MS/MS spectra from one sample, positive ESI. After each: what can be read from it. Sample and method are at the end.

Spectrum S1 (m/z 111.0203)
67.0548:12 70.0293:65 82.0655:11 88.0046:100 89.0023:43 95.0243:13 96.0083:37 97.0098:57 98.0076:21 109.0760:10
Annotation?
Low-mass fragments fit 96.0083 C4H2NO2+, 95.0243 C4H3N2O+. Formula: undetermined. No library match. Eluted at 3.1 min.

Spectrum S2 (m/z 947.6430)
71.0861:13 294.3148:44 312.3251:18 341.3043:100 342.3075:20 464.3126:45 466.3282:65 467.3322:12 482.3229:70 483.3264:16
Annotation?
Low-mass fragments fit 71.0861 C5H11+. Formula: undetermined. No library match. Eluted at 3.1 min.

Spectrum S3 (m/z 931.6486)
84.0812:15[C5H10N+] 98.9845:9[H4O4P+] 155.0101:7[C3H8O5P+] 184.0732:9[C5H15NO4P+] 294.3147:65[C20H40N+] 295.3181:12 312.3252:24[C20H42NO+] 448.3176:14[C23H47NO5P+] 466.3284:100[C23H49NO6P+] 467.3318:22
Best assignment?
Best ion formula, uncertain: C46H97N2O12P2+. Eluted at 3.1 min.

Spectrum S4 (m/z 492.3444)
72.0813:33[C4H10N+] 81.0704:27[C6H9+] 98.9846:25[H4O4P+] 104.1072:31[C5H14NO+] 126.0220:27 184.0731:25[C5H15NO4P+] 320.3304:83[C22H42N+ (loss of C3H9O6P)] 338.3411:63[C22H44NO+ (loss of C3H7O5P)] 474.3336:40[C25H49NO5P+ (loss of H2O)] 492.3443:100[precursor]
Annotation?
Likely the lipid LPE O-20:2 (C25H50NO6P, [M+H]+). Eluted at 3.1 min.

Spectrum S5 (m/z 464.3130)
67.0548:23[C5H7+] 84.0812:45[C5H10N+] 98.9845:25[H4O4P+] 292.2993:84[C20H38N+ (loss of C3H9O6P)] 294.3148:60[C20H40N+ (loss of C3H7O6P)] 310.3096:59[C20H40NO+ (loss of C3H7O5P)] 312.3253:28[C20H42NO+ (loss of C3H5O5P)] 446.3023:40[C23H45NO5P+ (loss of H2O)] 448.3166:23 464.3133:100[precursor]
What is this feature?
C23H47NO6P+; most likely C23H46NO6P as [M+H]+. No structure assigned. Eluted at 3.2 min.

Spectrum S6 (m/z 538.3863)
57.0706:35[C4H9+] 62.0607:34[C2H8NO+] 71.0861:21[C5H11+] 86.0968:26[C5H12N+] 98.9845:16[H4O4P+] 104.1072:64[C5H14NO+] 124.9998:16[C2H6O4P+] 184.0732:35[C5H15NO4P+] 397.3665:100 398.3702:23
Which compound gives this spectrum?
Ion formula C27H57NO7P+; adduct and structure open. Likely class: Glycerophospholipids. Eluted at 3.3 min.

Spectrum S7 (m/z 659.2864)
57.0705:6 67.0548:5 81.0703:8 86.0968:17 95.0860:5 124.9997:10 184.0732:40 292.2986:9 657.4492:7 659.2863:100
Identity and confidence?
Low-mass fragments fit 95.0860 C7H11+, 86.0968 C5H12N+, 81.0703 C6H9+, 67.0548 C5H7+, 57.0705 C4H9+. Formula: undetermined. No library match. Eluted at 3.3 min.

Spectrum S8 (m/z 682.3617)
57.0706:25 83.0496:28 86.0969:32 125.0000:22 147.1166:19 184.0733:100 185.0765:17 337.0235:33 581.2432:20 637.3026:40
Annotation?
Low-mass fragments fit 147.1166 C11H15+, 86.0969 C5H12N+, 83.0496 C5H7O+, 57.0706 C4H9+. Formula: undetermined. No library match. Eluted at 3.3 min.

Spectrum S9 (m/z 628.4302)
57.0706:25[C4H9+] 67.0549:24[C5H7+] 81.0703:22[C6H9+] 86.0968:22[C5H12N+] 91.0546:25[C7H7+] 95.0859:22[C7H11+] 104.1073:100[C5H14NO+] 341.3044:33[C21H41O3+] 569.3572:23[C29H55NaO7P+ (loss of C3H9N)] 628.4295:18[precursor]
Which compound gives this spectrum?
Likely the lipid LPC 24:1 (C32H64NO7P, [M+Na]+). Eluted at 3.3 min.

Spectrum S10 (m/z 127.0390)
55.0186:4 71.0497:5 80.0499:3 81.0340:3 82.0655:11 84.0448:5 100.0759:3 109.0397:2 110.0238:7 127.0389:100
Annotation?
Losses from the precursor: CH2O2 to 81.0340. Low-mass fragments fit 81.0340 C5H5O+, 71.0497 C4H7O+, 55.0186 C3H3O+. Formula: undetermined. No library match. Eluted at 3.3 min.

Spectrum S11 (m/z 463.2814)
55.0549:17[C4H7+] 67.0548:33[C5H7+] 81.0703:34[C6H9+] 95.0858:26[C7H11+] 98.9844:83[H4O4P+] 127.0155:18[C2H8O4P+] 155.0102:52[C3H8O5P+] 183.0415:100[C5H12O5P+] 292.2991:22 337.2731:57[C21H37O3+ (loss of C2H7O4P)]
Which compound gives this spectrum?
[M+H]+ of C23H43O7P; a weak lead is CCCCCC=CCC=CCCCCCCCC(=O)OCC(O)COP(=O)(O)OCC or something close to it. Likely class: Glycerophospholipids. Eluted at 3.4 min.
Possible structures for C23H43O7P [M+H]+ (probability): CCCCCC=CCC=CCCCCCCCC(=O)OCC(O)COP(=O)(O)OCC: 0.60; CCCCCC=CCC=CCCCCCCCC(=O)OC(CO)COP(=O)(O)OCC (in silico): 0.03; something else: 0.37

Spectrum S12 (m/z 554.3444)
57.0706:49[C4H9+] 60.0450:87[C2H6NO+] 86.0968:54[C5H12N+] 88.0397:80[C3H6NO2+] 98.9844:57[H4O4P+] 104.1072:99[C5H14NO+] 106.0501:39[C3H8NO3+] 155.0101:36[C3H8O5P+] 184.0731:100[C5H15NO4P+] 369.3353:77[C23H45O3+ (loss of C3H8NO6P)]
What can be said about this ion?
Tentatively the lipid LPS 20:0 (C26H52NO9P, [M+H]+). Eluted at 3.4 min.

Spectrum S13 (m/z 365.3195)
55.0549:18[C4H7+] 67.0548:16[C5H7+] 69.0705:23[C5H9+] 81.0703:54[C6H9+] 95.0858:32[C7H11+] 105.0701:22[C8H9+] 145.1010:18[C11H13+] 157.1010:57[C12H13+] 159.1167:29[C12H15+] 365.3195:100[precursor]
Best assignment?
C27H41+; most likely C27H44O2 as [M+H-2H2O]+. No structure assigned. Likely class: Steroids and steroid derivatives. Eluted at 3.4 min.

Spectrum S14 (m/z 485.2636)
57.0706:42[C4H9+] 71.0861:27[C5H11+] 85.0288:53[C4H5O2+] 91.0546:32[C7H7+] 95.0858:26[C7H11+] 98.9844:33 133.1011:75[C10H13+] 313.2729:100[C19H37O3+ (loss of C4H6NaO4P)] 342.3077:74 485.2632:100[precursor]
Identity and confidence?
C23H43NaO7P+; most likely C23H43O7P as [M+Na]+. No structure assigned. A better scan would help confirm this. Eluted at 3.4 min.
Possible structures for C23H43O7P [M+Na]+ (probability): CCCCCC=CCC=CCCCCCCCC(=O)OCC(O)COP(=O)(O)OCC: 0.32; something else: 0.68

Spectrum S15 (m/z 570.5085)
57.0705:10[C4H9+] 60.0450:100[C2H6NO+] 67.0548:13[C5H7+] 69.0704:8[C5H9+] 81.0703:12[C6H9+] 95.0858:11[C7H11+] 133.1011:15[C10H13+] 184.0731:12[C9H12O4+•] 280.2625:17 298.2733:13[C18H36NO2+]
What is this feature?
Tentatively the lipid Cer 34:1;O4 (C34H67NO5, [M+H]+). Eluted at 3.4 min.

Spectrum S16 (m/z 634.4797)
82.0656:29[C5H8N+] 86.0968:21[C5H12N+] 104.1073:37[C5H14NO+] 124.9999:12[C2H6O4P+] 184.0732:42[C5H15NO4P+] 264.2681:100[C18H34N+] 265.2715:23 282.2786:9[C18H36NO+] 292.2993:22[C20H38N+] 634.4810:8[precursor]
What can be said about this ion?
C34H69NO7P+; most likely C34H68NO7P as [M+H]+. No structure assigned. Eluted at 3.5 min.

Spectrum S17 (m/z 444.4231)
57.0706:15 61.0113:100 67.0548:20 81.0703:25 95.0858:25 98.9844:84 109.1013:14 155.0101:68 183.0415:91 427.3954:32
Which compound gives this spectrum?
Best ion formula, uncertain: C27H58NOS+. Eluted at 3.5 min.

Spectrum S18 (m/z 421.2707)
57.0341:7[C3H5O+] 57.0706:14[C4H9+] 67.0548:5[C5H7+] 71.0861:10[C5H11+] 81.0703:7[C6H9+] 95.0858:10[C7H11+] 98.9845:100[H4O4P+] 155.0102:94[C3H8O5P+] 183.0415:98[C5H12O5P+] 184.0454:6
Which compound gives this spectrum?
Best ion formula, uncertain: C21H42O6P+. Eluted at 3.5 min.

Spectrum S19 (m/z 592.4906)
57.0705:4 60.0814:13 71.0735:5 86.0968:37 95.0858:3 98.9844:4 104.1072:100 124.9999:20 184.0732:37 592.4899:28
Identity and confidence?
Low-mass fragments fit 104.1072 C5H14NO+, 86.0968 C5H12N+, 60.0814 C3H10N+. Possible markers: 104.1072 (choline). Ranked ion formulas (unconfirmed): C34H67NNaO5+ (100% of fragment height). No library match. Eluted at 3.6 min.

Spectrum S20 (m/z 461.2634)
57.0706:7[C4H9+] 71.0861:5[C5H11+] 81.0703:5[C6H9+] 95.0858:6[C7H11+] 98.9844:7 148.9973:17[C2H7NaO4P+] 183.0414:10 313.2726:6 337.2729:6[C19H38NaO3+ (loss of C2H5O4P)] 461.2629:100[precursor]
Which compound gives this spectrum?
[M+Na]+ of C21H43O7P; a weak lead is CCCCCCCCCCCCCCCC(=O)OCC(O)COP(=O)(O)OCC or something close to it. Likely class: Glycerophospholipids. Eluted at 3.6 min.
Possible structures for C21H43O7P [M+Na]+ (probability): CCCCCCCCCCCCCCCC(=O)OCC(O)COP(=O)(O)OCC: 0.56; CCCCCCCCCCCCCCCC(=O)OCC(O)COP(=O)(OC)OC: 0.15; something else: 0.29

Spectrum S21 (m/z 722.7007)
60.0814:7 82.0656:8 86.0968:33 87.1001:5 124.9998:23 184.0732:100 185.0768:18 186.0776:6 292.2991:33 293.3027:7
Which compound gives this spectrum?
Low-mass fragments fit 86.0968 C5H12N+, 82.0656 C5H8N+, 60.0814 C3H10N+. Formula: undetermined. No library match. Eluted at 3.6 min.

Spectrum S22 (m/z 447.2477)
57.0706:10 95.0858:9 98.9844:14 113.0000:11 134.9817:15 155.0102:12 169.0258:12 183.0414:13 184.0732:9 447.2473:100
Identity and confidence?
Low-mass fragments fit 95.0858 C7H11+, 57.0706 C4H9+. Formula: undetermined. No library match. Eluted at 3.6 min.

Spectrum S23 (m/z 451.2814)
55.0549:14[C4H7+] 57.0705:8[C4H9+] 67.0548:13[C5H7+] 69.0705:16[C5H9+] 81.0703:13[C6H9+] 83.0859:10[C6H11+] 95.0858:12[C7H11+] 113.0000:84[CH6O4P+] 169.0258:100[C4H10O5P+] 339.2886:35[C21H39O3+ (loss of CH5O4P)]
Which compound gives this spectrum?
[M+H]+ of C22H43O7P; a weak lead is CCCCCCCCC=CCCCCCCCC(=O)OCC(O)COP(=O)(O)OC or something close to it. Likely class: Glycerophospholipids. Eluted at 3.7 min.
Possible structures for C22H43O7P [M+H]+ (probability): CCCCCCCCC=CCCCCCCCC(=O)OCC(O)COP(=O)(O)OC: 0.49; CCCCCCCCC=CCCCCCCCC(=O)OC(CO)COP(=O)(O)OC: 0.07; something else: 0.44

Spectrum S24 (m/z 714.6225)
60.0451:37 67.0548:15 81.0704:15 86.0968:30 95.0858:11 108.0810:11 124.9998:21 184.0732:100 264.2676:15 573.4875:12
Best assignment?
Low-mass fragments fit 108.0810 C7H10N+, 95.0858 C7H11+, 86.0968 C5H12N+, 81.0704 C6H9+, 67.0548 C5H7+, 60.0451 C2H6NO+. Formula: undetermined. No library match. Eluted at 3.7 min.

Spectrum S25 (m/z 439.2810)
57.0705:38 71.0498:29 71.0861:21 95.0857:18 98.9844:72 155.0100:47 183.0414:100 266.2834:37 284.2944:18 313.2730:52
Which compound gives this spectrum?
Low-mass fragments fit 95.0857 C7H11+, 71.0861 C5H11+, 71.0498 C4H7O+, 57.0705 C4H9+. Formula: undetermined. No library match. Eluted at 3.7 min.

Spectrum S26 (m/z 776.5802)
60.0814:6[C3H10N+] 67.0548:2 71.0735:3 86.0968:29[C5H12N+] 98.9844:3 104.1073:2 124.9998:20[C2H6O4P+] 184.0731:100[C5H15NO4P+] 185.0768:5 385.2731:2
Annotation?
C42H83NO9P+; most likely C42H82NO9P as [M+H]+. No structure assigned. Likely class: Glycerophospholipids. Eluted at 3.8 min.

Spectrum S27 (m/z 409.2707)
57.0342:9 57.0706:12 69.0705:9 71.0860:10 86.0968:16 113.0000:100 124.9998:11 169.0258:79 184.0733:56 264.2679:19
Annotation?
Low-mass fragments fit 86.0968 C5H12N+, 71.0860 C5H11+, 69.0705 C5H9+, 57.0706 C4H9+, 57.0342 C3H5O+. Formula: undetermined. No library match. Eluted at 3.9 min.

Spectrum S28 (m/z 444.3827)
58.0294:11[C2H4NO+] 61.0114:23 67.0548:9[C5H7+] 81.0704:24[C6H9+] 95.0859:23[C7H11+] 98.9843:16 155.0102:16 183.0415:15 426.3714:24 444.3825:100[precursor]
Which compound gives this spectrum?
Best ion formula, uncertain: C29H50NO2+. A better scan would help confirm this. Eluted at 3.9 min.

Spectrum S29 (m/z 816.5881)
60.0814:6[C3H10N+] 71.0735:3 86.0968:28[C5H12N+] 87.1001:2 98.9845:3 104.1072:2 124.9998:21 184.0732:100 185.0767:6
Annotation?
Best ion formula, uncertain: C46H84NNaO7P+. Likely class: Glycerophospholipids. Eluted at 3.9 min.

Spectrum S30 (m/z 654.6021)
55.0549:10[C4H7+] 57.0705:13[C4H9+] 60.0451:100[C2H6NO+] 67.0548:16[C5H7+] 69.0704:10[C5H9+] 71.0861:9[C5H11+] 81.0704:14[C6H9+] 91.0546:11[C7H7+] 95.0858:12[C7H11+] 280.2642:9[C18H34NO+]
Annotation?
Best ion formula, uncertain: C40H80NO5+. Eluted at 4.0 min.

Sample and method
Source: Mus musculus
Instrument: Q Exactive Plus
Preparation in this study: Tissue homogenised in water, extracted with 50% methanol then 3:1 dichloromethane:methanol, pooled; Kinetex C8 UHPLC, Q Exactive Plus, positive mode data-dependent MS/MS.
This injection: method: C8 column, positive mode, Q Exactive Plus; treatment: infected, vehicle (water); material: oesophagus; strain: C3H/HeJ; time: 17 days after infection; health: acute Chagas disease
Title: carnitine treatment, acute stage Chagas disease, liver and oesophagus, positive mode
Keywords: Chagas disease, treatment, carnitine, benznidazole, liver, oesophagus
